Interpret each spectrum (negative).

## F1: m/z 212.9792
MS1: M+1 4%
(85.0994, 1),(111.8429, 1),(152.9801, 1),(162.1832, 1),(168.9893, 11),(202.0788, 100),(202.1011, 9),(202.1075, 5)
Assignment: Composition C4F7O2-; not identified further. Some main peaks are unassigned, so the spectrum may be mixed. Eluted at 11.7 min. Energy setting: 25.

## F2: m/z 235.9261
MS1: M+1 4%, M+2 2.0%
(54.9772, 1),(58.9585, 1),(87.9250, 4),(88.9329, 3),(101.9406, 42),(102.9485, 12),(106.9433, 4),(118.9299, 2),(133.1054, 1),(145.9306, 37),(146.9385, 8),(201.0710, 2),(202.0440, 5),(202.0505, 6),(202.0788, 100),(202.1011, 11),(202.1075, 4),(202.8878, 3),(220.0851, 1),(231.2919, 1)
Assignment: Likely inorganic or metal-containing ion. (p = 0.80). Eluted at 11.4 min. Energy setting: 25.

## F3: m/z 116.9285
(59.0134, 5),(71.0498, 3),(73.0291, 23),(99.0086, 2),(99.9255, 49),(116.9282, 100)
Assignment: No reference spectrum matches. Formula: undetermined. Eluted at 11.7 min. Energy setting: 25.

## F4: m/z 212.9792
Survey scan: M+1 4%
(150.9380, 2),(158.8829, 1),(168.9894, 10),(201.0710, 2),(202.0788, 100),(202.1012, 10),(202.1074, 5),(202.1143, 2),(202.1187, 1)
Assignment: Composition C4F7O2-; not identified further. Some main peaks are unassigned, so the spectrum may be mixed. Eluted at 11.3 min. Energy setting: 25.

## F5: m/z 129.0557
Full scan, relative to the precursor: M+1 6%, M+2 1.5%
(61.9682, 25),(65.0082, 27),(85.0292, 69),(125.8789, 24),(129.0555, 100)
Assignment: Likely formula C6H10O3 ([M-H]-, ion C6H9O3-). Eluted at 11.4 min. Energy setting: 25.

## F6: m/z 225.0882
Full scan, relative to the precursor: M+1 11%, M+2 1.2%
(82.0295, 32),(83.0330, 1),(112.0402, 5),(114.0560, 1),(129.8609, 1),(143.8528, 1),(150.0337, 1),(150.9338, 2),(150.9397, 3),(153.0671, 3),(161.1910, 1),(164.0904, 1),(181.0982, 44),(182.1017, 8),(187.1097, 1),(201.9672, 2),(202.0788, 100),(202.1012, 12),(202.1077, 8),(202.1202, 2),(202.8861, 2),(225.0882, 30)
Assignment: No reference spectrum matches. Formula: undetermined. Mass differences fit CO2 to 181.0982. Eluted at 11.8 min. Energy setting: 25.

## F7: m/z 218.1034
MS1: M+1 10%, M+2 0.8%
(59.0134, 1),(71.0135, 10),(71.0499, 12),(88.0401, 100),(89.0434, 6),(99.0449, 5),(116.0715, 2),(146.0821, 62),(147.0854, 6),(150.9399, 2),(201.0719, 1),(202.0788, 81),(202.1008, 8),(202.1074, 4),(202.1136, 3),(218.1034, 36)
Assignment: Tentatively pantothenic acid, CC(C)(CO)C(O)C(=O)NCCC(=O)O (C9H17NO5, [M-H]-). (p = 0.67). Eluted at 11.9 min. Energy setting: 25.
Candidates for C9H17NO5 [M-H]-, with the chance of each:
pantothenic acid, CC(C)(CO)C(O)C(=O)NCCC(=O)O 0.67
CC(C)(CO)C(O)C(=O)OCCC(N)=O 0.05
not listed 0.28
Peak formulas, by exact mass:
218.1034 C9H16NO5- precursor
146.0821 C6H12NO3- loss of C3H4O2
99.0449 C5H7O2-
88.0401 C3H6NO2-
71.0499 C4H7O-
71.0135 C3H3O2-

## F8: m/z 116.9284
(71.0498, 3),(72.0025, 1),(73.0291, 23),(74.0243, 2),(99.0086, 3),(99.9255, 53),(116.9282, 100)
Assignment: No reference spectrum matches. Formula: undetermined. Eluted at 11.3 min. Energy setting: 25.

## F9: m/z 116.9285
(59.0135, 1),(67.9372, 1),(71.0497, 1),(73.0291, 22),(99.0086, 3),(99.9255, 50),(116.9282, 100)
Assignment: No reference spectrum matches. Formula: undetermined. Eluted at 11.6 min. Energy setting: 25.

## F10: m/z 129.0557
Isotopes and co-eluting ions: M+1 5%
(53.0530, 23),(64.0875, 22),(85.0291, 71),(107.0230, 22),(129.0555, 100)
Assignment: Likely formula C6H10O3 ([M-H]-, ion C6H9O3-). (p = 0.85). Eluted at 11.3 min. Energy setting: 25.
Candidates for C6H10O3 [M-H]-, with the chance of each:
2-Oxohexanoic acid, CCCCC(=O)C(=O)O 0.34
4-methyl-2-oxopentanoic acid, CC(C)CC(=O)C(=O)O 0.05
not listed 0.61
Peak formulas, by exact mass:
129.0555 C6H9O3- precursor
85.0291 C4H5O2- loss of C2H4O

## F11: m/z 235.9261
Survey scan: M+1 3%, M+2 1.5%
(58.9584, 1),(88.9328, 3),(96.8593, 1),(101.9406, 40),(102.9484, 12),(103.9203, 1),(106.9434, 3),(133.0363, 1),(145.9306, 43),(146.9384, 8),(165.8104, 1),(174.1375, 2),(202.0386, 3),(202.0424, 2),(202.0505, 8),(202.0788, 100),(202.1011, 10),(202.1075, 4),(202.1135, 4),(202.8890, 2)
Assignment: Likely inorganic or metal-containing ion. (p = 0.80). Eluted at 11.6 min. Energy setting: 25.

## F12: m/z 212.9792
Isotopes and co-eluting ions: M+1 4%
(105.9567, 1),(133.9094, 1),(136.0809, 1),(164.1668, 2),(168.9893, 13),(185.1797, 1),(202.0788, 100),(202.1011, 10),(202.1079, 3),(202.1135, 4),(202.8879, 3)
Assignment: Composition C4F7O2-; not identified further. Some main peaks are unassigned, so the spectrum may be mixed. Eluted at 11.9 min. Energy setting: 25.

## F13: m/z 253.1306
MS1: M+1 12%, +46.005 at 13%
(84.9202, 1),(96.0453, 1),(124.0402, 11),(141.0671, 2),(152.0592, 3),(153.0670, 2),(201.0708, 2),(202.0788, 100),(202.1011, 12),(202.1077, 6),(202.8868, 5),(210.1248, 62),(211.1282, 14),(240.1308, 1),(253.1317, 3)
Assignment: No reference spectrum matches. Formula: undetermined. Mass differences fit HNCO to 210.1248. Eluted at 11.6 min. Energy setting: 25.

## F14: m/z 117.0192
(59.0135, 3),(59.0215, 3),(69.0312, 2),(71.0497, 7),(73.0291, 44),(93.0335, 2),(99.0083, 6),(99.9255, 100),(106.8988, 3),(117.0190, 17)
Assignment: Likely formula C4H6O4 ([M-H]-, ion C4H5O4-). The spectrum may be mixed. Eluted at 11.4 min. Energy setting: 25.

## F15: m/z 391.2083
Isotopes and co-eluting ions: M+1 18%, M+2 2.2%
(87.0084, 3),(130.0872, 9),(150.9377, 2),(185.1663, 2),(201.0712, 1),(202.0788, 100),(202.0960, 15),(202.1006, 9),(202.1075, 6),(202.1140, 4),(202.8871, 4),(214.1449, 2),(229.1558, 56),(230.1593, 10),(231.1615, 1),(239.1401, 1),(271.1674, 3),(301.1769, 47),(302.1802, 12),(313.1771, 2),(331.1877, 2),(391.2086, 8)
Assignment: Best ion formula, uncertain: C17H31N2O8-. This ion alone may not settle the call. (p = 0.82). Eluted at 11.8 min. Energy setting: 25.
Peak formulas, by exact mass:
391.2086 C17H31N2O8- precursor
301.1769 C14H25N2O5- loss of C3H6O3
229.1558 C11H21N2O3-
130.0872 C6H12NO2-

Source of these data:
Organism or sample type: Homo sapiens
Acquired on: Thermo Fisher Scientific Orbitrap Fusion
Run details: material: infant stool; clinical group: maternal vitamin D deficient (25-D <20 ng/mL); extract: methanol; sample source: Infant Stool MS Ionization; vitamin d status: Low; chromatography: Reversed phase; Phenomenex Luna C18 (100 mm x 1 mm, 3-micron, 100 angstrom Pore)
Project: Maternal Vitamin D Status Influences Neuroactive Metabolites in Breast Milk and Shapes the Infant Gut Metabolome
